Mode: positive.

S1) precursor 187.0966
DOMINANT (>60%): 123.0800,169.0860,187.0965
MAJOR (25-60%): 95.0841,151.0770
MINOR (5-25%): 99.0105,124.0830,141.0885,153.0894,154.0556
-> Main product ions: 169.0860 C9H13O3+, 123.0800 C8H11O+. C9H15O4+; most likely C9H14O4 as [M+H]+. No structure assigned. Elutes at 140 s.

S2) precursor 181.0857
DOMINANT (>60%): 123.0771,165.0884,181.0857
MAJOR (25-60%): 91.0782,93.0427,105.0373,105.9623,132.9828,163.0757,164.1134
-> Ion formula probably C10H13O3+. Much of the strong signal is not assigned to this ion. Elutes at 136 s.

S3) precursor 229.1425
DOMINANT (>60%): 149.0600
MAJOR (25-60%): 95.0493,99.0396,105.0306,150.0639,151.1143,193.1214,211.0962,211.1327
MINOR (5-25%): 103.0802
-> Composition C12H21O4+; not identified further. A better scan would help confirm this. Much of the strong signal is not assigned to this ion. Elutes at 139 s.

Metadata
Source: Homo sapiens
Mass spectrometer: maXis
Preparation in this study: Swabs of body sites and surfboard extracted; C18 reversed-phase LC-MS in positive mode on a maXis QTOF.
This injection: method: C18 reversed phase, positive mode, maXis; material: surfboard surface swab
Data set: Surferbiome Ireland
